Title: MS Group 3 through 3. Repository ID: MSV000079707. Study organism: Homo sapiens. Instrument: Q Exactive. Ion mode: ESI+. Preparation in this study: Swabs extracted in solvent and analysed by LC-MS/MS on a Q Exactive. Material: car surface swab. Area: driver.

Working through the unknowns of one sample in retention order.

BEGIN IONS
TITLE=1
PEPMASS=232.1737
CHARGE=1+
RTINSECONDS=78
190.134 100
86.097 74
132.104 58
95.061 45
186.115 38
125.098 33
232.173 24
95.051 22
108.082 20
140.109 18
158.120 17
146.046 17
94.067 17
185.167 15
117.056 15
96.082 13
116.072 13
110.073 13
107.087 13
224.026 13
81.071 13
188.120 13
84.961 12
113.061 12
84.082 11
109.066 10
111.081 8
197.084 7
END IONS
Ion formula probably C11H23N2O3+. What was isolated is the M+1 isotope of that ion.

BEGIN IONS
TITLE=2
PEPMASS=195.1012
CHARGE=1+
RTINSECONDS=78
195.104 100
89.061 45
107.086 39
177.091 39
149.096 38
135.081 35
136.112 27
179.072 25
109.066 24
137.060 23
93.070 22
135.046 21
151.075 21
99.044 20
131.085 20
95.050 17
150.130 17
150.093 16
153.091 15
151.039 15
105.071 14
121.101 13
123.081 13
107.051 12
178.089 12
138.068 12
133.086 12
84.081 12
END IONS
Losses from the precursor: H2O to 177.091, CH2O2 to 149.096, C2H4O2 to 135.081, CH2O2 + H2O to 131.085. Fragments with one fitting formula: 135.081 C9H11O+, 133.086 C6H13O3+, 131.085 C10H11+, 121.101 C9H13+, 107.086 C8H11+, 99.044 C5H7O2+, 95.050 C6H7O+, 93.070 C7H9+, 84.081 C5H10N+.

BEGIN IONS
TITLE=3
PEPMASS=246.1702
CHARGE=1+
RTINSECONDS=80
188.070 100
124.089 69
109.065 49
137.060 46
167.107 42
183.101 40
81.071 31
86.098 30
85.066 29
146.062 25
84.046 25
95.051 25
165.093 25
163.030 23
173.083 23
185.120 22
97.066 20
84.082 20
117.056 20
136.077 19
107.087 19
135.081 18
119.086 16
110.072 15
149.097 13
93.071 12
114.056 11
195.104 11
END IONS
Ion formula probably C12H24NO4+.

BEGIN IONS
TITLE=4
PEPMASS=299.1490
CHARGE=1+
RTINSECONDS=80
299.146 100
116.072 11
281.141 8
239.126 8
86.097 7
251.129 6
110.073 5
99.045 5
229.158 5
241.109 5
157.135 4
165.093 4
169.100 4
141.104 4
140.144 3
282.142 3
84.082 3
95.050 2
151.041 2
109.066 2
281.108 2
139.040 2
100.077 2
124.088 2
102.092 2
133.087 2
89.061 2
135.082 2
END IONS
Fragments with one fitting formula: 140.144 C9H18N+, 86.097 C5H12N+, 84.082 C5H10N+.

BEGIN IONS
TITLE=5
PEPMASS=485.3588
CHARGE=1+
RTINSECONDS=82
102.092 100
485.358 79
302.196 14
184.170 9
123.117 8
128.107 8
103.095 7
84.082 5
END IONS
Likely CC1(C)CC(OC(=O)CCC(=O)OC2CC(C)(C)N(CCO)C(C)(C)C2)CC(C)(C)N1CCO (C26H48N2O6, [M+H]+). Class: Piperidines.
Assigned peaks: m/z 102.092 C5H12NO+; m/z 123.117 C9H15+; m/z 128.107 C7H14NO+; m/z 184.170 C11H22NO+ from *C1CC(C)(C)N(CCO)C(C)(C)C1; m/z 302.196 C15H28NO5+ from *OC(=O)CCC(=O)OC1CC(C)(C)N(CCO)C(C)(C)C1; m/z 485.358 C26H49N2O6+ precursor
Ranked candidates for C26H48N2O6 [M+H]+: CC1(C)CC(OC(=O)CCC(=O)OC2CC(C)(C)N(CCO)C(C)(C)C2)CC(C)(C)N1CCO (0.72); CCON1C(C)(C)CC(OC(=O)CCC(=O)OC2CC(C)(C)N(OCC)C(C)(C)C2)CC1(C)C (0.04); other (0.24)

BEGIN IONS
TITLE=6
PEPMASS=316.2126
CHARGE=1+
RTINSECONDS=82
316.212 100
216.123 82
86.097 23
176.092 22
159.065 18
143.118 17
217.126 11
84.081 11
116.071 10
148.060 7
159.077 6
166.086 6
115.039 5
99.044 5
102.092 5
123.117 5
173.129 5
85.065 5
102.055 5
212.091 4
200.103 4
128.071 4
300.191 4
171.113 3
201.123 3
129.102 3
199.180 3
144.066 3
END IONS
Ion C16H30NO5+, likely [M+H]+ of C16H29NO5; structure open.
Assigned peaks: m/z 84.081 C5H10N+; m/z 85.065 C5H9O+; m/z 86.097 C5H12N+; m/z 99.044 C5H7O2+; m/z 102.055 C4H8NO2+; m/z 102.092 C5H12NO+; m/z 115.039 C5H7O3+; m/z 116.071 C5H10NO2+; m/z 123.117 C9H15+; m/z 128.071 C6H10NO2+; m/z 148.060 C5H10NO4+; m/z 159.065 C7H11O4+; m/z 166.086 C9H12NO2+; m/z 176.092 C7H14NO4+; m/z 216.123 C10H18NO4+; m/z 316.212 C16H30NO5+ precursor

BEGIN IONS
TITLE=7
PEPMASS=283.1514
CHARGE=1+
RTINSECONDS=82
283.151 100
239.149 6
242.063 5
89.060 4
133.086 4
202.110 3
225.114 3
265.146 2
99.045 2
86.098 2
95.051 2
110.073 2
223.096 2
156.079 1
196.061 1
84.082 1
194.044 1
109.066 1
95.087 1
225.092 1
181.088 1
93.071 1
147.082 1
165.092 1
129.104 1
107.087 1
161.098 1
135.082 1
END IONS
Fragments with one fitting formula: 133.086 C6H13O3+, 89.060 C4H9O2+.

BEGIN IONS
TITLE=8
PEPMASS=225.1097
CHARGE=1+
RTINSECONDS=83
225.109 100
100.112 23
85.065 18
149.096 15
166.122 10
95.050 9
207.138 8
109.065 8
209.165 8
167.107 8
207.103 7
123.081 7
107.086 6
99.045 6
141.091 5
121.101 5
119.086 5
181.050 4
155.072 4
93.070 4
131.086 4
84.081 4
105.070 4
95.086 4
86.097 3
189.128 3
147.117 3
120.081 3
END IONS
Fragments with one fitting formula: 99.045 C5H7O2+, 95.086 C7H11+, 86.097 C5H12N+, 85.065 C5H9O+, 84.081 C5H10N+.

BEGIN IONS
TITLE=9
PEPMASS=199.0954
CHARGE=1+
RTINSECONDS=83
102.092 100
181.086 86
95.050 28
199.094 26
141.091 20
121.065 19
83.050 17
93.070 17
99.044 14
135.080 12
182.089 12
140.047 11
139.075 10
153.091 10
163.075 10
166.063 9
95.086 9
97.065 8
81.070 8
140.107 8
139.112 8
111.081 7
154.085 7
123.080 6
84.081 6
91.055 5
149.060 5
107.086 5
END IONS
Ion C10H15O4+, likely [M+H]+ of C10H14O4; structure open.
Assigned peaks: m/z 81.070 C6H9+; m/z 83.050 C5H7O+; m/z 91.055 C7H7+; m/z 93.070 C7H9+; m/z 95.050 C6H7O+; m/z 95.086 C7H11+; m/z 97.065 C6H9O+; m/z 99.044 C5H7O2+; m/z 107.086 C8H11+; m/z 111.081 C7H11O+; m/z 121.065 C8H9O+; m/z 135.080 C9H11O+; m/z 139.075 C8H11O2+; m/z 140.047 C7H8O3+•; m/z 141.091 C8H13O2+; m/z 149.060 C9H9O2+; m/z 153.091 C9H13O2+; m/z 163.075 C10H11O2+; m/z 181.086 C10H13O3+

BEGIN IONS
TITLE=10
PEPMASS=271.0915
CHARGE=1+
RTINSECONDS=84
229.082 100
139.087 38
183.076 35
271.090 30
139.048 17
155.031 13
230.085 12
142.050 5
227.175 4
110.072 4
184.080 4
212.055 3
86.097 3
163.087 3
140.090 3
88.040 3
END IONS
[M+Na]+ of C9H16N2O6; best candidate, uncertain: Tetrahydrouridine, O=C1NC(O)CCN1C1OC(CO)C(O)C1O. This scan alone may not settle the call.
Assigned peaks: m/z 139.048 C4H8N2NaO2+; m/z 139.087 C7H11N2O+; m/z 142.050 C6H8NO3+; m/z 155.031 C5H8NaO4+; m/z 183.076 C8H11N2O3+; m/z 229.082 C9H13N2O5+; m/z 271.090 C9H16N2NaO6+ precursor
Ranked candidates for C9H16N2O6 [M+Na]+: Tetrahydrouridine, O=C1NC(O)CCN1C1OC(CO)C(O)C1O (0.53); other (0.47)

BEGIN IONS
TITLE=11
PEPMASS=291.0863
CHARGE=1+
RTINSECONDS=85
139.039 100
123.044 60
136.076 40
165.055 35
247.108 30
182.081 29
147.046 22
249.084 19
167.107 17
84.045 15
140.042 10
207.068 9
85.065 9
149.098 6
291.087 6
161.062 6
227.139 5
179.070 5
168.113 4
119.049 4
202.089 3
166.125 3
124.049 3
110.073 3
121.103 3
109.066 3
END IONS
[M+H]+ of C15H14O6; best candidate, uncertain: epicatechin, Oc1cc(O)c2c(c1)OC(c1ccc(O)c(O)c1)C(O)C2.
Assigned peaks: m/z 85.065 C5H9O+; m/z 123.044 C7H7O2+; m/z 139.039 C7H7O3+; m/z 165.055 C9H9O3+; m/z 179.070 C10H11O3+; m/z 291.087 C15H15O6+ precursor
Ranked candidates for C15H14O6 [M+H]+: epicatechin, Oc1cc(O)c2c(c1)OC(c1ccc(O)c(O)c1)C(O)C2 (0.60); Oc1cc(O)c(CC2OC2c2ccc(O)c(O)c2)c(O)c1 (0.03); 2-(2,3-dihydroxyphenyl)-3,4-dihydro-2H-chromene-3,5,7-triol, Oc1cc(O)c2c(c1)OC(c1cccc(O)c1O)C(O)C2 (0.03); other (0.34)

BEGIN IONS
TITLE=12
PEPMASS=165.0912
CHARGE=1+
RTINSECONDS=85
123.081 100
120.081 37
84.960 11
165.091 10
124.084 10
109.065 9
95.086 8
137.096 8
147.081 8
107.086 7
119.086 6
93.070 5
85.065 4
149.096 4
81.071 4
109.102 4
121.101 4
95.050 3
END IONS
Fragments with one fitting formula: 137.096 C9H13O+, 120.081 C8H10N+, 119.086 C9H11+, 109.065 C7H9O+, 107.086 C8H11+, 95.086 C7H11+.

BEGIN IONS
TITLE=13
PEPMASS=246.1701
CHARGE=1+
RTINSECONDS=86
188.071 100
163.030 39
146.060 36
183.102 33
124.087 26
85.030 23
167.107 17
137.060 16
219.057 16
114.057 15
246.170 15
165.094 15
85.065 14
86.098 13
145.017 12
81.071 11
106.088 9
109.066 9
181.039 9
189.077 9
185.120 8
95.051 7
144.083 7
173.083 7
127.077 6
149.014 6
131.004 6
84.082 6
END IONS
Ion formula probably C12H24NO4+. Much of the strong signal is not assigned to this ion.

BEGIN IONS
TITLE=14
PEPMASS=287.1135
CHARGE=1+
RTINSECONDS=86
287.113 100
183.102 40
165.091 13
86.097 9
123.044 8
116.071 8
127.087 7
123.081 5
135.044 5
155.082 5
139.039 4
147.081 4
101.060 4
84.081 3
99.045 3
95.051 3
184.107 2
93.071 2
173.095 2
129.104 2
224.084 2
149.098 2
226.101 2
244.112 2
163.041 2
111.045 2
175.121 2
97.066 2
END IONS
Formula candidates: C14H15N4O3+, score 0.56. If right, neutral C14H14N4O3, [M+H]+. If C14H15N4O3+: fragments: 165.091 C10H13O2+, 155.082 C7H11N2O2+, 147.081 C10H11O+, 139.039 C7H7O3+, 135.044 C8H7O2+, 127.087 C6H11N2O+, 123.044 C7H7O2+, 116.071 C5H10NO2+, 101.060 C5H9O2+, 84.081 C5H10N+.

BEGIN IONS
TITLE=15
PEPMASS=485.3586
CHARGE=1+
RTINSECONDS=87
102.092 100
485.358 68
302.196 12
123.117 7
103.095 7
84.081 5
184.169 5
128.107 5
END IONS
Likely CC1(C)CC(OC(=O)CCC(=O)OC2CC(C)(C)N(CCO)C(C)(C)C2)CC(C)(C)N1CCO (C26H48N2O6, [M+H]+). Class: Piperidines.
Assigned peaks: m/z 84.081 C5H10N+ tetrahydropyridinium (piperidine type); m/z 102.092 C5H12NO+; m/z 123.117 C9H15+; m/z 128.107 C7H14NO+; m/z 184.169 C11H22NO+ from *C1CC(C)(C)N(CCO)C(C)(C)C1; m/z 302.196 C15H28NO5+ from *OC(=O)CCC(=O)OC1CC(C)(C)N(CCO)C(C)(C)C1; m/z 485.358 C26H49N2O6+ precursor
Ranked candidates for C26H48N2O6 [M+H]+: CC1(C)CC(OC(=O)CCC(=O)OC2CC(C)(C)N(CCO)C(C)(C)C2)CC(C)(C)N1CCO (0.72); CCON1C(C)(C)CC(OC(=O)CCC(=O)OC2CC(C)(C)N(OCC)C(C)(C)C2)CC1(C)C (0.04); other (0.24)

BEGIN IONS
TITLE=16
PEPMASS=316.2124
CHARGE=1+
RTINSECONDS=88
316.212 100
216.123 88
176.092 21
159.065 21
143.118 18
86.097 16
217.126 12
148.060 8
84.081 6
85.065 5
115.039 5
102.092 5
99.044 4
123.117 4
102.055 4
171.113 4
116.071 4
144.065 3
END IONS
[M+H]+ of C16H29NO5; best candidate, uncertain: COC(=O)CCC(=O)OCCN1C(C)(C)CC(O)CC1(C)C.
Assigned peaks: m/z 84.081 C5H10N+; m/z 85.065 C5H9O+; m/z 86.097 C5H12N+; m/z 99.044 C5H7O2+; m/z 102.055 C4H8NO2+; m/z 102.092 C5H12NO+; m/z 115.039 C5H7O3+; m/z 116.071 C5H10NO2+; m/z 123.117 C9H15+; m/z 148.060 C5H10NO4+; m/z 159.065 C7H11O4+; m/z 176.092 C7H14NO4+; m/z 216.123 C10H18NO4+; m/z 316.212 C16H30NO5+ precursor
Ranked candidates for C16H29NO5 [M+H]+: COC(=O)CCC(=O)OCCN1C(C)(C)CC(O)CC1(C)C (0.62); C=C(CC(=O)OC)OOCCN1C(C)(C)CC(O)CC1(C)C (0.06); COC(=O)CCC(=O)OCCN1C(C)(C)CCC(O)C1(C)C (0.03); other (0.29)

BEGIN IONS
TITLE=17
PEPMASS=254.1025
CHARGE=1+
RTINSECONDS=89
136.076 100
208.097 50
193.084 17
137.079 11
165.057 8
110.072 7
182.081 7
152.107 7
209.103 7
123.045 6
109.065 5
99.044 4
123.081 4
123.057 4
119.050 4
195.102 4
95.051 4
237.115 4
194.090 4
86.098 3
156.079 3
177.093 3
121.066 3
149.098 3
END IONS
Likely N-Lactoyl-tyrosine (N-Lac-Tyr), CC(O)C(=O)NC(Cc1ccc(O)cc1)C(=O)O (C12H15NO5, [M+H]+).
Assigned peaks: m/z 99.044 C5H7O2+; m/z 109.065 C7H9O+ from *Cc1ccc(O)cc1; m/z 123.045 C7H7O2+; m/z 136.076 C8H10NO+ tyrosine immonium; m/z 152.107 C9H14NO+; m/z 182.081 C9H12NO3+ from *NC(Cc1ccc(O)cc1)C(=O)O; m/z 208.097 C11H14NO3+
Ranked candidates for C12H15NO5 [M+H]+: N-Lactoyl-tyrosine (N-Lac-Tyr), CC(O)C(=O)NC(Cc1ccc(O)cc1)C(=O)O (0.85); other (0.15)

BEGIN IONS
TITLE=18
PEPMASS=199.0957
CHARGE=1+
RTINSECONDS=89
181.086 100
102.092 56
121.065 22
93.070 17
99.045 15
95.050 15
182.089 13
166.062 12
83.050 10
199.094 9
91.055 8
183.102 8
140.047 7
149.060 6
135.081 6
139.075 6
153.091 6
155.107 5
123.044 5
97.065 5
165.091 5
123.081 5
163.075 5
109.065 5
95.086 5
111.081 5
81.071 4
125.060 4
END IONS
Ion C10H15O4+, likely [M+H]+ of C10H14O4; structure open.
Assigned peaks: m/z 81.071 C6H9+; m/z 83.050 C5H7O+; m/z 91.055 C7H7+; m/z 93.070 C7H9+; m/z 95.050 C6H7O+; m/z 95.086 C7H11+; m/z 97.065 C6H9O+; m/z 99.045 C5H7O2+; m/z 109.065 C7H9O+; m/z 111.081 C7H11O+; m/z 121.065 C8H9O+; m/z 123.044 C7H7O2+; m/z 125.060 C7H9O2+; m/z 135.081 C9H11O+; m/z 139.075 C8H11O2+; m/z 149.060 C9H9O2+; m/z 153.091 C9H13O2+; m/z 155.107 C9H15O2+; m/z 163.075 C10H11O2+; m/z 166.062 C9H10O3+•; m/z 181.086 C10H13O3+; m/z 199.094 C10H15O4+ precursor

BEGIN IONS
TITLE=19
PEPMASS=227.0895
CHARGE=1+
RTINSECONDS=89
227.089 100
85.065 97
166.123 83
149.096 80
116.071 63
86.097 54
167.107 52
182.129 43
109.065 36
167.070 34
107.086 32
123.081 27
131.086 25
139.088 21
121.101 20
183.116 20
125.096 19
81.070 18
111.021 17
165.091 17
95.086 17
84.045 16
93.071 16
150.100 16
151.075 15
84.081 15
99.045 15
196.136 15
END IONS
Fragments with one fitting formula: 116.071 C5H10NO2+, 99.045 C5H7O2+, 95.086 C7H11+, 85.065 C5H9O+, 84.081 C5H10N+, 84.045 C4H6NO+, 81.070 C6H9+.
